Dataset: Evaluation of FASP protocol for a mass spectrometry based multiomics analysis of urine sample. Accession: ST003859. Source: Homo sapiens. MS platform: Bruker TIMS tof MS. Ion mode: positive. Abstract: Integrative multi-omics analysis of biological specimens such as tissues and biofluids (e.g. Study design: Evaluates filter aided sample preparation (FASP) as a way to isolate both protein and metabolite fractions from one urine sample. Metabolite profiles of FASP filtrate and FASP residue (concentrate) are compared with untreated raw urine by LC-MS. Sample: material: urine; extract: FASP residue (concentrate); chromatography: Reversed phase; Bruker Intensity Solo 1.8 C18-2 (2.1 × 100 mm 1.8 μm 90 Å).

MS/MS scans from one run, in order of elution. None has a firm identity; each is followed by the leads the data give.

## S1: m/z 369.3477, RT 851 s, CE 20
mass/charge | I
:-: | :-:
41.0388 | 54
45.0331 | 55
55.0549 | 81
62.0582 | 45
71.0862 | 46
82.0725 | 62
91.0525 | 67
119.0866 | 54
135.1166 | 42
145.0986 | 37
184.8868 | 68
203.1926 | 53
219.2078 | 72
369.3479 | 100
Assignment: Best ion formula, uncertain: C27H45+. A better scan would help confirm this. Some main peaks are unassigned, so the spectrum may be mixed.

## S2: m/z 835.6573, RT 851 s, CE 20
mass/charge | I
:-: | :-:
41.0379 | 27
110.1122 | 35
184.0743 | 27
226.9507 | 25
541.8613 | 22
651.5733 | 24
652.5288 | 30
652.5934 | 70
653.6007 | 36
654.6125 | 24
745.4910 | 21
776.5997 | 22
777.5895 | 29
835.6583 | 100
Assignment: Best ion formula, uncertain: C47H93N2NaO6P+. Another ion of the same compound would help confirm this.

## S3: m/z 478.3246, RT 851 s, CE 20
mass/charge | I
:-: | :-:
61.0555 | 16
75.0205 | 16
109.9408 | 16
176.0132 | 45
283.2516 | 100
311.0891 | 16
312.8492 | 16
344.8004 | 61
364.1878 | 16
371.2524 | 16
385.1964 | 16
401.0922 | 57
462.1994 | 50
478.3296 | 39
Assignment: Best ion formula, uncertain: C24H49NO6P+. Some main peaks are unassigned, so the spectrum may be mixed.

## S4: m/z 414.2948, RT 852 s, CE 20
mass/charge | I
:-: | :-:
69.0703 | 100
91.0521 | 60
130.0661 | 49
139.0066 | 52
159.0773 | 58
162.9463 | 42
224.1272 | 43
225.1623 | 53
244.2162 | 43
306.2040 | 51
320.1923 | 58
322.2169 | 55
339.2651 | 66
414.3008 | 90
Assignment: Mass differences fit C2H5NO2 to 339.2651.

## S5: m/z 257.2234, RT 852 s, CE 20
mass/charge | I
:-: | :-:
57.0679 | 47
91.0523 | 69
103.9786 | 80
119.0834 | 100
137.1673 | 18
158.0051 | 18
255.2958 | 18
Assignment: Best ion formula, uncertain: C19H29+. Possibly formed in the source. Some main peaks are unassigned, so the spectrum may be mixed.

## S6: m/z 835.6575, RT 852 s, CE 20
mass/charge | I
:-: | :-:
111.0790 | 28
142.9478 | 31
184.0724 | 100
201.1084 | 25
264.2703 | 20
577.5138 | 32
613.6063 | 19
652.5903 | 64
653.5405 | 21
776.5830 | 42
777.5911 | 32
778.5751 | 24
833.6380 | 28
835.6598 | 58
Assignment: Best ion formula, uncertain: C47H93N2NaO6P+.

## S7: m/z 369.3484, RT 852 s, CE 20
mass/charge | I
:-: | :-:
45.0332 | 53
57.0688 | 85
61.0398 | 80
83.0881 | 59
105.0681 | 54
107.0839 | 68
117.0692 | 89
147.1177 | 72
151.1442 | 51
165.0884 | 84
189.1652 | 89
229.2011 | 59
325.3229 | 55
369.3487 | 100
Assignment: Low-mass fragments fit 117.0692 C9H9+, 45.0332 C2H5O+.

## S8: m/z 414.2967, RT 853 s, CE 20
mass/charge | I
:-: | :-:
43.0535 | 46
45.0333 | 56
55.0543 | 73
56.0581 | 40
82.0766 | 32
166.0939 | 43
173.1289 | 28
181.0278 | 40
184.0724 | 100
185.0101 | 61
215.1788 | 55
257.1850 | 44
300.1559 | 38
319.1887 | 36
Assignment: Low-mass fragments fit 55.0543 C4H7+, 45.0333 C2H5O+, 43.0535 C3H7+.
